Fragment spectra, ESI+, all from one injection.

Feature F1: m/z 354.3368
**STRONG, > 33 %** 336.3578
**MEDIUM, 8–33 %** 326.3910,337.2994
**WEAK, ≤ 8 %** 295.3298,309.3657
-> Ion formula probably C22H44NO2+. Some main peaks are unassigned, so the spectrum may be mixed. It comes off at 1930 s.

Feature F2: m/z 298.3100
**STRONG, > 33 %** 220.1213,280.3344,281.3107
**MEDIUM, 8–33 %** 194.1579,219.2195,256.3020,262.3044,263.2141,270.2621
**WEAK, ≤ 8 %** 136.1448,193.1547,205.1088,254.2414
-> Ion formula probably C19H40NO+. It comes off at 1945 s.

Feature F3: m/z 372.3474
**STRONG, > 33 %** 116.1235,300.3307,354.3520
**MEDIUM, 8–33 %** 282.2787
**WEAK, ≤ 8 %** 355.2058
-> Ion formula probably C22H46NO3+. Some main peaks are unassigned, so the spectrum may be mixed. It comes off at 1916 s.

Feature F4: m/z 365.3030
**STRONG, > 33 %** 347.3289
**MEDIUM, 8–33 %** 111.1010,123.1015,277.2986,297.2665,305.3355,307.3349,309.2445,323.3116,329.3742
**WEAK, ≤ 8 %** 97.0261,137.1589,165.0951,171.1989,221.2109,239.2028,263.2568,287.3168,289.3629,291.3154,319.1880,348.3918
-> Ion formula probably C21H42NaO3+. This ion alone may not settle the call. It comes off at 1900 s.

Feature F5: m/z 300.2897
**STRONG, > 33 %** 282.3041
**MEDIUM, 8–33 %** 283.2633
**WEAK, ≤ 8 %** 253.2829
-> The ion is C18H38NO2+. It comes off at 1930 s.

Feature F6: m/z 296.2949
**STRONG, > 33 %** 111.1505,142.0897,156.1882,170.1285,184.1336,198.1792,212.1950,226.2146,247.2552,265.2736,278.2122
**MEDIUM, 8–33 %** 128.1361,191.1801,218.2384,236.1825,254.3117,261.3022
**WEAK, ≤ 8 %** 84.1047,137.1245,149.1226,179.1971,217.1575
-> Ion formula probably C19H38NO+. This scan alone may not settle the call. Some main peaks are unassigned, so the spectrum may be mixed. It comes off at 1852 s.

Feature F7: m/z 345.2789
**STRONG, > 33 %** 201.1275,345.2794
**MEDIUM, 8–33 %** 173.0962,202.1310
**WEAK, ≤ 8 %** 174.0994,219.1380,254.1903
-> The ion is C23H37O2+. This scan alone may not settle the call. Estimated probability 0.90. It comes off at 1887 s.
Peak formulas, by exact mass: 345.2794 C23H37O2+ precursor; 219.1380 C14H19O2+; 201.1275 C14H17O+; 173.0962 C12H13O+

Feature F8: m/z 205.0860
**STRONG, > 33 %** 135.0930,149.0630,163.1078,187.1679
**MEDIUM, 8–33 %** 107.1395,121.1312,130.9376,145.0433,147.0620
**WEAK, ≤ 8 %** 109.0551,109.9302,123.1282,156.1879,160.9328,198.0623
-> The ion is C12H13O3+. This scan alone may not settle the call. Some main peaks are unassigned, so the spectrum may be mixed. It comes off at 1843 s.

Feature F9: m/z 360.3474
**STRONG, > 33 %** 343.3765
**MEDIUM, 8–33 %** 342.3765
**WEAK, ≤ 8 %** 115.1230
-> Ion formula probably C21H46NO3+. It comes off at 1933 s.

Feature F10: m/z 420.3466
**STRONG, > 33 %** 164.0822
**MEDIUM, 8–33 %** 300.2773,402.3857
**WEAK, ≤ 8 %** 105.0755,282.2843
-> The ion is C26H46NO3+. This scan alone may not settle the call. It comes off at 1912 s.

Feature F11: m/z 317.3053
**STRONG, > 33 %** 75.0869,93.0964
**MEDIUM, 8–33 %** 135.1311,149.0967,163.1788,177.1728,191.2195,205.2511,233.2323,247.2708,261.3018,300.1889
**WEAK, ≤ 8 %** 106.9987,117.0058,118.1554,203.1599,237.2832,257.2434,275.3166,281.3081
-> Ion formula probably C19H41O3+. This scan alone may not settle the call. It comes off at 1844 s.

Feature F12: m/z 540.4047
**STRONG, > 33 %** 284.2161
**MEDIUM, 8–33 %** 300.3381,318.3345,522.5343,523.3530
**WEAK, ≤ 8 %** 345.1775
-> Ion formula probably C34H54NO4+. This scan alone may not settle the call. It comes off at 1918 s.

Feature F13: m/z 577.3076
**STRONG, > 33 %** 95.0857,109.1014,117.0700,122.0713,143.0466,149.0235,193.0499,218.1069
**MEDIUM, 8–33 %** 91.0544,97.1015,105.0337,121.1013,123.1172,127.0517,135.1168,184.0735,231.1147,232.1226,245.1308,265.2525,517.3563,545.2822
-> Losses from the precursor: CH4O to 545.2822. By mass alone: 135.1168 C10H15+, 123.1172 C9H15+, 122.0713 C6H8N3+, 121.1013 C9H13+, 117.0700 C9H9+, 109.1014 C8H13+, 97.1015 C7H13+, 95.0857 C7H11+, 91.0544 C7H7+. Possible markers: 91.0544 (benzyl or tropylium). It comes off at 1880 s.

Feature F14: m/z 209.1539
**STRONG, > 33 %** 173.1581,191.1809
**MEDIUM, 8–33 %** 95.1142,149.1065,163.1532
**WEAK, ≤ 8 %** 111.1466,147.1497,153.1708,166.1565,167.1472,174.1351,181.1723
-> The ion is C13H21O2+. This scan alone may not settle the call. Some main peaks are unassigned, so the spectrum may be mixed. It comes off at 1859 s.

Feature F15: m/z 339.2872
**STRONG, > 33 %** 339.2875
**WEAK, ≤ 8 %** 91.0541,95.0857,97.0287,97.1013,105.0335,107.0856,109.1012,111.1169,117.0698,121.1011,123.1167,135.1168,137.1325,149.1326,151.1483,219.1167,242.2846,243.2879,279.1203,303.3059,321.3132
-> By mass alone: 137.1325 C10H17+, 135.1168 C10H15+, 123.1167 C9H15+, 121.1011 C9H13+, 117.0698 C9H9+, 111.1169 C8H15+, 109.1012 C8H13+, 107.0856 C8H11+, 97.1013 C7H13+, 97.0287 C5H5O2+, 95.0857 C7H11+, 91.0541 C7H7+. Possible markers: 91.0541 (benzyl or tropylium). It comes off at 1905 s.

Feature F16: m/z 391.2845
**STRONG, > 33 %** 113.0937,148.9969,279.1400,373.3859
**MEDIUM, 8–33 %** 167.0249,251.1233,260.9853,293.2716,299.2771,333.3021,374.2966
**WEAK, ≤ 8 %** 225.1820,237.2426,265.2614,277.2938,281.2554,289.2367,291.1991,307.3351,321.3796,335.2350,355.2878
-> Ion formula probably C24H39O4+. Some main peaks are unassigned, so the spectrum may be mixed. It comes off at 1942 s.

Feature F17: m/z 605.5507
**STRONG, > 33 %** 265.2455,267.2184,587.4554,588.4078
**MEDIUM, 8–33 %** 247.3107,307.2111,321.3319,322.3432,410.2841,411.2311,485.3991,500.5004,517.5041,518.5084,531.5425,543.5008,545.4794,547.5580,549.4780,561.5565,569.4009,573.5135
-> The ion is C39H73O4+. This scan alone may not settle the call. It comes off at 1927 s.

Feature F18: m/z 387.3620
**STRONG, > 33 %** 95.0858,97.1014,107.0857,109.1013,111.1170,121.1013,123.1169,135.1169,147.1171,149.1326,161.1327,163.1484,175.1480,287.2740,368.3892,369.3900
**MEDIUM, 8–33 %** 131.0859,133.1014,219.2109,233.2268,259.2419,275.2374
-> By mass alone: 163.1484 C12H19+, 161.1327 C12H17+, 149.1326 C11H17+, 147.1171 C11H15+, 135.1169 C10H15+, 133.1014 C10H13+, 131.0859 C10H11+, 123.1169 C9H15+, 121.1013 C9H13+, 111.1170 C8H15+, 109.1013 C8H13+, 107.0857 C8H11+, 97.1014 C7H13+, 95.0858 C7H11+. It comes off at 1924 s.

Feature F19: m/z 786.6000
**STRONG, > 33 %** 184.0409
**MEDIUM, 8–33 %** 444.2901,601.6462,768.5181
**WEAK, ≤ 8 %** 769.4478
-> Ion formula probably C44H85NO8P+. It comes off at 1940 s.

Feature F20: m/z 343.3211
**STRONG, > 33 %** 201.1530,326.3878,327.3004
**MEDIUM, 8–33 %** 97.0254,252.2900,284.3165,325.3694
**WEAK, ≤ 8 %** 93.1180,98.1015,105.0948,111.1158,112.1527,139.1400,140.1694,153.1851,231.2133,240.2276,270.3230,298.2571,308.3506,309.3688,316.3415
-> Ion formula probably C21H43O3+. This scan alone may not settle the call. Some main peaks are unassigned, so the spectrum may be mixed. It comes off at 1912 s.

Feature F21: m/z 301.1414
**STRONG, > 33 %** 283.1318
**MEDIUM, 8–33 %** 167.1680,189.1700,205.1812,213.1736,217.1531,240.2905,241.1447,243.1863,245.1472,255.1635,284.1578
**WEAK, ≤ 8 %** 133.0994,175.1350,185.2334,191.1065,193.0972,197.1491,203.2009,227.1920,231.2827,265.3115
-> Losses from the precursor: H2O to 283.1318. Formula candidates: C16H22NaO4+ (score 0.09, explains 27%). It comes off at 1886 s.

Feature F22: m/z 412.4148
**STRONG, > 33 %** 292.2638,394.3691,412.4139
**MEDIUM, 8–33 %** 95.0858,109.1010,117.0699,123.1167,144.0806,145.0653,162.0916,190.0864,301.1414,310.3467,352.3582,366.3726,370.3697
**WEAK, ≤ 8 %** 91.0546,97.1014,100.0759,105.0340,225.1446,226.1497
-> Ion formula probably C26H54NO2+. It comes off at 1919 s.

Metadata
Organism: Homo sapiens
Mass spectrometer: LTQ Orbitrap Velos
Run details: treatment: mock infection; material: primary human airway epithelial cells; time: 36 h; extract: MPLEx chloroform/methanol, lipid phase; method: lipidomics, positive mode, LC-MS/MS, LTQ Orbitrap Velos
Dataset: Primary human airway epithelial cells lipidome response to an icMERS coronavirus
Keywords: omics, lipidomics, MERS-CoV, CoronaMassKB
